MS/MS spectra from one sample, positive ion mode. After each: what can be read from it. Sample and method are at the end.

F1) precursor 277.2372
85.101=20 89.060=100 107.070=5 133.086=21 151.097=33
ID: Likely 2-[2-(2-nonoxyethoxy)ethoxy]ethanol, CCCCCCCCCOCCOCCOCCO (C15H32O4, [M+H]+). Likely class: Organooxygen compounds. Estimated probability 0.74. RT = 10.1 min.
Candidates for C15H32O4 [M+H]+, with the chance of each: 2-[2-(2-nonoxyethoxy)ethoxy]ethanol, CCCCCCCCCOCCOCCOCCO: 0.74; 2-[2-[2-(2-methyloctoxy)ethoxy]ethoxy]ethanol, CCCCCCC(C)COCCOCCOCCO: 0.03; none of these: 0.23
Annotated peaks: 151.097 = C6H15O4+ (*OCCOCCOCCO); 107.070 = C4H11O3+ (*OCCOCCO); 85.101 = C6H13+ (*CCCCCC)

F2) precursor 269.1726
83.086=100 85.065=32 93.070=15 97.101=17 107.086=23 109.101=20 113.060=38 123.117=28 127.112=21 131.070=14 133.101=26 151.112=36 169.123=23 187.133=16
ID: Best ion formula, uncertain: C13H26NaO4+. A better scan would help confirm this. Estimated probability 0.86. RT = 10.1 min.
Annotated peaks: 187.133 = C10H19O3+; 169.123 = C10H17O2+; 151.112 = C10H15O+; 133.101 = C10H13+; 131.070 = C6H11O3+; 127.112 = C8H15O+; 123.117 = C9H15+; 113.060 = C6H9O2+; 109.101 = C8H13+; 107.086 = C8H11+; 97.101 = C7H13+; 93.070 = C7H9+; 85.065 = C5H9O+; 83.086 = C6H11+

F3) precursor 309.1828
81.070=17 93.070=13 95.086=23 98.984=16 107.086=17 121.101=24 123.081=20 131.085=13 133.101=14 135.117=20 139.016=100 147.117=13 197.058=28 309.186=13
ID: Tentative formulas, best first: C14H30O5P+, score 0.66; C19H26NaO2+, score 0.09. Top candidate: [M+H]+ of C14H29O5P. Under C14H30O5P+: peaks explained: 197.058 C6H14O5P+, 147.117 C11H15+, 139.016 C3H8O4P+, 135.117 C10H15+, 133.101 C10H13+, 131.085 C10H11+, 123.081 C8H11O+, 121.101 C9H13+, 107.086 C8H11+, 98.984 H4O4P+, 95.086 C7H11+, 93.070 C7H9+, 81.070 C6H9+. RT = 10.0 min

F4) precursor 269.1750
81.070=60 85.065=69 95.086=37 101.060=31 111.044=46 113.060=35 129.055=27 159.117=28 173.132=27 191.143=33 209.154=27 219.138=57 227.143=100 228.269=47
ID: The ion is C15H25O4+. Estimated probability 0.99. RT = 9.7 min.
Annotated peaks: 219.138 = C14H19O2+; 209.154 = C13H21O2+; 191.143 = C13H19O+; 173.132 = C13H17+; 159.117 = C12H15+; 129.055 = C6H9O3+; 113.060 = C6H9O2+; 111.044 = C6H7O2+; 101.060 = C5H9O2+; 95.086 = C7H11+; 85.065 = C5H9O+; 81.070 = C6H9+

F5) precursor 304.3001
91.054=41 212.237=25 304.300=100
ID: Benzododecinium, CCCCCCCCCCCC[N+](C)(C)Cc1ccccc1 or a close isomer (C21H38N, [M]+). Likely class: Benzene and substituted derivatives. Estimated probability 0.97. RT = 9.8 min.
Candidates for C21H38N [M]+, with the chance of each: Benzododecinium, CCCCCCCCCCCC[N+](C)(C)Cc1ccccc1: 0.97; none of these: 0.03
Annotated peaks: 304.300 = C21H38N+ (precursor); 212.237 = C14H30N+; 91.054 = C7H7+

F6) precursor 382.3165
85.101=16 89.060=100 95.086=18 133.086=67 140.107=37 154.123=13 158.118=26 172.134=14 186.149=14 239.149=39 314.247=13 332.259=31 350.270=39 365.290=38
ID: Best ion formula, uncertain: C19H44NO6+. Estimated probability 0.78. RT = 10.1 min.
Annotated peaks: 365.290 = C19H41O6+; 239.149 = C10H23O6+; 186.149 = C10H20NO2+; 172.134 = C9H18NO2+; 158.118 = C8H16NO2+; 154.123 = C9H16NO+; 133.086 = C6H13O3+; 95.086 = C7H11+; 89.060 = C4H9O2+; 85.101 = C6H13+

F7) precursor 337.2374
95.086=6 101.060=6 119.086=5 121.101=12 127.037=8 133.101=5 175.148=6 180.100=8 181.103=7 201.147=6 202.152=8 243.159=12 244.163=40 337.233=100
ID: Small ions: 133.101 C10H13+, 121.101 C9H13+, 119.086 C9H11+, 101.060 C5H9O2+, 95.086 C7H11+. RT = 9.7 min

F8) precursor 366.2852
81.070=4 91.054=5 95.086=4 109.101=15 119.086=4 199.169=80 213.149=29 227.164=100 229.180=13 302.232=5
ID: Best ion formula, uncertain: C18H40NO6+. Much of the strong signal is not assigned to this ion. RT = 10.1 min

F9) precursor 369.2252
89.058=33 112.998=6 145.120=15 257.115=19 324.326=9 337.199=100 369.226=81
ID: Best ion formula, uncertain: C18H34NaO6+. A better scan would help confirm this. Estimated probability 0.75. RT = 10.0 min.
Annotated peaks: 369.226 = C18H34NaO6+ (precursor); 337.199 = C17H30NaO5+

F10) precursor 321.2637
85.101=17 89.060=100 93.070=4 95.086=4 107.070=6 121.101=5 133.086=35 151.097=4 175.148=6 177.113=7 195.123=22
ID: Tentatively 2-[2-[2-(2-nonoxyethoxy)ethoxy]ethoxy]ethanol, CCCCCCCCCOCCOCCOCCOCCO or a related isomer (C17H36O5, [M+H]+). Likely class: Organooxygen compounds. Estimated probability 0.51. RT = 10.1 min.
Candidates for C17H36O5 [M+H]+, with the chance of each: 2-[2-[2-(2-nonoxyethoxy)ethoxy]ethoxy]ethanol, CCCCCCCCCOCCOCCOCCOCCO: 0.20; none of these: 0.80
Annotated peaks: 195.123 = C8H19O5+; 175.148 = C13H19+; 151.097 = C6H15O4+; 121.101 = C9H13+; 107.070 = C4H11O3+; 95.086 = C7H11+; 93.070 = C7H9+; 85.101 = C6H13+

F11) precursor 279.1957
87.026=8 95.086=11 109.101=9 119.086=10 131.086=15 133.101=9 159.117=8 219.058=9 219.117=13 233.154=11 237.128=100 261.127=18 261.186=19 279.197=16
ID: The ion is C17H27O3+. Much of the strong signal is not assigned to this ion. RT = 9.7 min

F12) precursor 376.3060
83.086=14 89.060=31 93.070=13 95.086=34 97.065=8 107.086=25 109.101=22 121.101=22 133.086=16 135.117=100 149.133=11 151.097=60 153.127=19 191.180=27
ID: Ion C20H42NO5+, likely [M+NH4]+ of C20H38O5; structure open. Estimated probability 0.89. RT = 9.8 min.
Annotated peaks: 191.180 = C14H23+; 153.127 = C10H17O+; 151.097 = C6H15O4+; 149.133 = C11H17+; 135.117 = C10H15+; 121.101 = C9H13+; 109.101 = C8H13+; 107.086 = C8H11+; 97.065 = C6H9O+; 95.086 = C7H11+; 93.070 = C7H9+; 83.086 = C6H11+

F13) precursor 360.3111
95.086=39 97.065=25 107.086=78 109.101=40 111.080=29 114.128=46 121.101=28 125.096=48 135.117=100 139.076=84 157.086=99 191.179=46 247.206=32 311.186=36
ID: Best ion formula, uncertain: C20H42NO4+. A better scan would help confirm this. Estimated probability 0.81. RT = 9.7 min.
Annotated peaks: 247.206 = C17H27O+; 191.179 = C14H23+; 157.086 = C8H13O3+; 139.076 = C8H11O2+; 135.117 = C10H15+; 125.096 = C8H13O+; 121.101 = C9H13+; 111.080 = C7H11O+; 109.101 = C8H13+; 107.086 = C8H11+; 97.065 = C6H9O+; 95.086 = C7H11+

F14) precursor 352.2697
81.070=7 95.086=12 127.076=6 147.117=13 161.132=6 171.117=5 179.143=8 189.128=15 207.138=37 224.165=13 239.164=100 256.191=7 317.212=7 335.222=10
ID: Best ion formula, uncertain: C17H38NO6+. Another ion of the same compound would help confirm this. Estimated probability 0.59. RT = 10.0 min.
Annotated peaks: 256.191 = C14H26NO3+; 239.164 = C14H23O3+; 189.128 = C13H17O+; 179.143 = C12H19O+; 171.117 = C13H15+; 161.132 = C12H17+; 147.117 = C11H15+; 127.076 = C7H11O2+; 95.086 = C7H11+; 81.070 = C6H9+

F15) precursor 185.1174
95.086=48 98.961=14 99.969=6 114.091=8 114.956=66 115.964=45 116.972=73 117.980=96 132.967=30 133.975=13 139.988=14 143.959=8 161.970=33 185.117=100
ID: Best ion formula, uncertain: C10H17O3+. A better scan would help confirm this. Much of the strong signal is not assigned to this ion. RT = 10.1 min

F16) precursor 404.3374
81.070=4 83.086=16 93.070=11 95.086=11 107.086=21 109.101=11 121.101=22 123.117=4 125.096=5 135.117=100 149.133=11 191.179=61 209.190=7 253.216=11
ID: Tentative formulas, best first: C22H46NO5+, score 0.86. Top candidate: [M+NH4]+ of C22H42O5. Under C22H46NO5+: assigned ions: 209.190 C14H25O+, 191.179 C14H23+, 149.133 C11H17+, 135.117 C10H15+, 125.096 C8H13O+, 123.117 C9H15+, 121.101 C9H13+, 109.101 C8H13+, 107.086 C8H11+, 95.086 C7H11+, 93.070 C7H9+, 83.086 C6H11+, 81.070 C6H9+. RT = 9.8 min

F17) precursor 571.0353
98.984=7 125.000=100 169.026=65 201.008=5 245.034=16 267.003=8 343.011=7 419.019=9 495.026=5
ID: Ion C16H33Cl4O9P2+, likely [M+H]+ of C16H32Cl4O9P2; structure open. Estimated probability 0.78. RT = 9.7 min.
Candidates for C16H32Cl4O9P2 [M+H]+, with the chance of each: CC(Cl)COP(=O)(OCCOCCOP(=O)(OCC(C)Cl)OCC(C)Cl)OCC(C)Cl: 0.22; CC(CCl)OP(=O)(OCCOCCOP(=O)(OC(C)CCl)OC(C)CCl)OC(C)CCl: 0.19; O=P(OCCCCl)(OCCCCl)OCCOCCOP(=O)(OCCCCl)OCCCCl: 0.04; none of these: 0.55

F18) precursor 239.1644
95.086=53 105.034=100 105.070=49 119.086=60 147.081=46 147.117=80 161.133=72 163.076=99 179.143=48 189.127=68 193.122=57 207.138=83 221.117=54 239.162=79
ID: Precursor loses CH4O to 207.138, C2H6O to 193.122, C2H4O2 to 179.143. Tentative formulas, best first: C14H23O3+, score 0.87. Under C14H23O3+: fragment formulas: 207.138 C13H19O2+, 193.122 C12H17O2+, 189.127 C13H17O+, 179.143 C12H19O+, 161.133 C12H17+, 147.117 C11H15+, 119.086 C9H11+, 105.070 C8H9+, 105.034 C7H5O+, 95.086 C7H11+. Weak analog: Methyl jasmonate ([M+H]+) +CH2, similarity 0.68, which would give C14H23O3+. RT = 10.0 min

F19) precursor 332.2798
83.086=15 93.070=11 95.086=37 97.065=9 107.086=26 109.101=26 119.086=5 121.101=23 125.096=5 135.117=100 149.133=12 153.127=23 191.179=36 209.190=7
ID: Ion C18H38NO4+, likely [M+NH4]+ of C18H34O4; structure open. Estimated probability 0.89. RT = 9.7 min.
Candidates for C18H34O4 [M+NH4]+, with the chance of each: CC(C)CC(C)(C#CC(C)(CC(C)C)OCCO)OCCO: 0.29; none of these: 0.71
Annotated peaks: 153.127 = C10H17O+; 149.133 = C11H17+; 135.117 = C10H15+; 125.096 = C8H13O+; 121.101 = C9H13+; 119.086 = C9H11+; 109.101 = C8H13+; 107.086 = C8H11+; 97.065 = C6H9O+; 95.086 = C7H11+; 93.070 = C7H9+; 83.086 = C6H11+

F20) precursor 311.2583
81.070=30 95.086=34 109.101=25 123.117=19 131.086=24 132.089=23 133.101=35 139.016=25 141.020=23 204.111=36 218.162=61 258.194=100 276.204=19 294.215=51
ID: Best ion formula, uncertain: C19H35O3+. Much of the strong signal is not assigned to this ion. RT = 9.9 min

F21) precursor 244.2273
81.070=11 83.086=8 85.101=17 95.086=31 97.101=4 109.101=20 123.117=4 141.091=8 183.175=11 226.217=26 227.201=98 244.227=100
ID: Tentatively N-lauroylethanolamine, CCCCCCCCCCCC(=O)NCCO or a related isomer (C14H29NO2, [M+H]+). Estimated probability 0.52. RT = 9.9 min.
Candidates for C14H29NO2 [M+H]+, with the chance of each: N-lauroylethanolamine, CCCCCCCCCCCC(=O)NCCO: 0.52; N-(3-hydroxypropyl)undecanamide, CCCCCCCCCCC(=O)NCCCO: 0.11; 2-aminoethyl dodecanoate, CCCCCCCCCCCC(=O)OCCN: 0.05; none of these: 0.32
Annotated peaks: 244.227 = C14H30NO2+ (precursor); 227.201 = C14H27O2+; 226.217 = C14H28NO+; 183.175 = C12H23O+; 123.117 = C9H15+; 109.101 = C8H13+; 97.101 = C7H13+; 95.086 = C7H11+; 85.101 = C6H13+; 83.086 = C6H11+; 81.070 = C6H9+

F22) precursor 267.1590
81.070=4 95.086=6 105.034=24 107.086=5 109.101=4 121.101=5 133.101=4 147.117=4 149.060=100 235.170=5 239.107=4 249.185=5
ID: Ion C15H23O4+, likely [M+H]+ of C15H22O4; structure open. Likely class: Benzene and substituted derivatives. Estimated probability 0.74. RT = 10.1 min.
Candidates for C15H22O4 [M+H]+, with the chance of each: 2-(2-butoxyethoxy)ethyl benzoate, CCCCOCCOCCOC(=O)c1ccccc1: 0.26; none of these: 0.74
Annotated peaks: 149.060 = C9H9O2+; 147.117 = C11H15+; 133.101 = C10H13+; 121.101 = C9H13+; 109.101 = C8H13+; 107.086 = C8H11+; 105.034 = C7H5O+; 95.086 = C7H11+; 81.070 = C6H9+

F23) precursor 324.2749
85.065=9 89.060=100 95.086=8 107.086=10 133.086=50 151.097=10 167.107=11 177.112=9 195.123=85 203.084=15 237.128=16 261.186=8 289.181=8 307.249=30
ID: Precursor loses NH3 to 307.249. Small ions: 151.097 C6H15O4+, 107.086 C8H11+, 95.086 C7H11+, 89.060 C4H9O2+, 85.065 C5H9O+. RT = 9.6 min

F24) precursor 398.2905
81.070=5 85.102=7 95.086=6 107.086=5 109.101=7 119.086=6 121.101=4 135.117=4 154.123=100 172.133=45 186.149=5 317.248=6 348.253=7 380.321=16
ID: Best ion formula, uncertain: C22H40NO5+. Estimated probability 0.80. RT = 9.9 min.
Annotated peaks: 348.253 = C21H34NO3+; 317.248 = C21H33O2+; 186.149 = C10H20NO2+; 172.133 = C9H18NO2+; 154.123 = C9H16NO+; 135.117 = C10H15+; 121.101 = C9H13+; 119.086 = C9H11+; 109.101 = C8H13+; 107.086 = C8H11+; 95.086 = C7H11+; 85.102 = C6H13+; 81.070 = C6H9+

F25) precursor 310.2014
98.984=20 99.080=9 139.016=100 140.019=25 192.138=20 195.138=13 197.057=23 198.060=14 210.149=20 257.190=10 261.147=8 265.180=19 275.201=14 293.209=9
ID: The ion is C17H28NO4+. A better scan would help confirm this. Much of the strong signal is not assigned to this ion. RT = 9.9 min

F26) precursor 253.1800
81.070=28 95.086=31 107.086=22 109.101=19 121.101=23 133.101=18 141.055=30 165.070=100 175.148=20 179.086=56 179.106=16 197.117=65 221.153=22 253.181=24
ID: Ion C15H25O3+, likely [M+H]+ of C15H24O3; structure open. Estimated probability 0.92. RT = 10.0 min.
Annotated peaks: 253.181 = C15H25O3+ (precursor); 221.153 = C14H21O2+; 197.117 = C11H17O3+; 175.148 = C13H19+; 141.055 = C7H9O3+; 133.101 = C10H13+; 121.101 = C9H13+; 109.101 = C8H13+; 107.086 = C8H11+; 95.086 = C7H11+; 81.070 = C6H9+

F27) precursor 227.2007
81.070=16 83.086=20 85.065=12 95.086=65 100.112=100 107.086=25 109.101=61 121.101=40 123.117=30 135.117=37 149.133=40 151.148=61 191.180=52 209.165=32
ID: Ion C14H27O2+, likely [M+H]+ of C14H26O2; structure open. Estimated probability 0.96. RT = 9.8 min.
Annotated peaks: 191.180 = C14H23+; 151.148 = C11H19+; 149.133 = C11H17+; 123.117 = C9H15+; 121.101 = C9H13+; 109.101 = C8H13+; 107.086 = C8H11+; 95.086 = C7H11+; 85.065 = C5H9O+; 83.086 = C6H11+; 81.070 = C6H9+

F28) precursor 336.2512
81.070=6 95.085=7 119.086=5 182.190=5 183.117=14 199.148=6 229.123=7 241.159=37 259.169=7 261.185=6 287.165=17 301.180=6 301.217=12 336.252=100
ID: Best ion formula, uncertain: C18H35NNaO3+. Another ion of the same compound would help confirm this. RT = 10.0 min

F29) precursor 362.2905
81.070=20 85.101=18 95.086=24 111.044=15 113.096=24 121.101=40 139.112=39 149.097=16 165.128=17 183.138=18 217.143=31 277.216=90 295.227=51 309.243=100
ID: Tentatively the lipid FA 18:1;O3 methyl ester (C19H36O5, [M+NH4]+). Estimated probability 0.54. RT = 9.7 min.
Annotated peaks: 309.243 = C19H33O3+; 295.227 = C18H31O3+; 277.216 = C18H29O2+; 217.143 = C11H21O4+; 183.138 = C11H19O2+; 165.128 = C11H17O+; 149.097 = C10H13O+; 139.112 = C9H15O+; 121.101 = C9H13+; 113.096 = C7H13O+; 111.044 = C6H7O2+; 95.086 = C7H11+; 85.101 = C6H13+; 81.070 = C6H9+

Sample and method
Source given for the study: environmental samples
Acquired on: Q Exactive
Study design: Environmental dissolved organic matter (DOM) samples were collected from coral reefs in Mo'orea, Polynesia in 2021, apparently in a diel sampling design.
Setting: coral reef
Material: reef water dissolved organic matter
Project: Moorea2021 Diel PearlJam Recharge
